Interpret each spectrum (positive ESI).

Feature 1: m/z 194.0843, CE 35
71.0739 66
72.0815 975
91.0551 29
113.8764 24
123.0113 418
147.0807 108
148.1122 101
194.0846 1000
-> Tentative composition C7H16NO3S+. Retention 26.5 min.
Peak formulas, by exact mass: 72.0815: C4H10N+; 123.0113: C3H7O3S+; 194.0846: C7H16NO3S+ (precursor)

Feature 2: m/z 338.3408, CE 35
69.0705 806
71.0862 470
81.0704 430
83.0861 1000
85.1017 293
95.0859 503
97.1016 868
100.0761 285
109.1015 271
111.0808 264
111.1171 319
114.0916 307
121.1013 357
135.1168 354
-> Ion C22H44NO+, likely [M+H]+ of C22H43NO; structure open. Likely class: Fatty Acyls. Retention 25.8 min.
Peak formulas, by exact mass: 69.0705: C5H9+; 71.0862: C5H11+; 81.0704: C6H9+; 83.0861: C6H11+; 85.1017: C6H13+; 95.0859: C7H11+; 97.1016: C7H13+; 100.0761: C5H10NO+; 109.1015: C8H13+; 111.0808: C7H11O+; 111.1171: C8H15+; 114.0916: C6H12NO+; 121.1013: C9H13+; 135.1168: C10H15+

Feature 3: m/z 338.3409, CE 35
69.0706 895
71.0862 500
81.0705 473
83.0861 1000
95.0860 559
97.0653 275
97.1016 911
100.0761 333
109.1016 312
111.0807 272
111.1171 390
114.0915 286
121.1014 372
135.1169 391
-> Ion C22H44NO+, likely [M+H]+ of C22H43NO; structure open. Likely class: Fatty Acyls. Retention 26.6 min.
Peak formulas, by exact mass: 69.0706: C5H9+; 71.0862: C5H11+; 81.0705: C6H9+; 83.0861: C6H11+; 95.0860: C7H11+; 97.0653: C6H9O+; 97.1016: C7H13+; 100.0761: C5H10NO+; 109.1016: C8H13+; 111.0807: C7H11O+; 111.1171: C8H15+; 114.0915: C6H12NO+; 121.1014: C9H13+; 135.1169: C10H15+

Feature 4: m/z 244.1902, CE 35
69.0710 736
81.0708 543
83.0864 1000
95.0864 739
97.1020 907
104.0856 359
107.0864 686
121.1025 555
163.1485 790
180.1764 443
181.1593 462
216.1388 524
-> Tentative composition C13H26NO3+. The call may need more than this one scan. Retention 26.3 min.
Peak formulas, by exact mass: 69.0710: C5H9+; 81.0708: C6H9+; 83.0864: C6H11+; 95.0864: C7H11+; 97.1020: C7H13+; 107.0864: C8H11+; 121.1025: C9H13+; 163.1485: C12H19+; 180.1764: C12H22N+; 181.1593: C12H21O+
Structure candidates for C13H25NO3 [M+H]+, most likely first: 0.13 13-amino-13-oxotridecanoic acid, NC(=O)CCCCCCCCCCCC(=O)O (in silico); 0.87 none of these

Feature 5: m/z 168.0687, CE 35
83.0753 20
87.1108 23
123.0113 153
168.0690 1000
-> Tentative composition C5H14NO3S+. Likely class: Organic sulfonic acids and derivatives. Possibly formed in the source. Retention 26.5 min.
Peak formulas, by exact mass: 123.0113: C3H7O3S+; 168.0690: C5H14NO3S+ (precursor)

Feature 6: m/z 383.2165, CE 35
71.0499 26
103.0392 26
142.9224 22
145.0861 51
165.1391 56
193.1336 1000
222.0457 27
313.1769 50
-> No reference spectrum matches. Ranked ion formulas (unconfirmed): C19H31N2O6+ (score 0.51, explains 82%). The first would be C19H30N2O6 as [M+H]+. Assuming C19H31N2O6+: peaks explained: 313.1769 C15H25N2O5+, 193.1336 C11H17N2O+, 165.1391 C10H17N2+, 145.0861 C7H13O3+. Retention 25.7 min.

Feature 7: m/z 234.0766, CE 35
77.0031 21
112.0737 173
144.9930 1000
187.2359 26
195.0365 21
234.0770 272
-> Tentative composition C7H17NNaO4S+. Retention 26.6 min.
Peak formulas, by exact mass: 112.0737: C4H11NNaO+; 144.9930: C3H6NaO3S+; 234.0770: C7H17NNaO4S+ (precursor)
Structure candidates for C7H17NO4S [M+Na]+, most likely first: 0.10 C[N+](C)(CCO)CCCS(=O)(=O)[O-]; 0.90 none of these

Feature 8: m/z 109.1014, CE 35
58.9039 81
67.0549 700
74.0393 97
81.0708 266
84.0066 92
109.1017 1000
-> Tentative composition C8H13+. Retention 26.3 min.
Peak formulas, by exact mass: 67.0549: C5H7+; 81.0708: C6H9+; 109.1017: C8H13+ (precursor)

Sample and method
Source: Homo sapiens
Instrument: Thermo Q Exactive Orbitrap
Time: day 3
Material: primary NK cells from blood
Treatment: IL-2 and IL-15 stimulation
Dataset: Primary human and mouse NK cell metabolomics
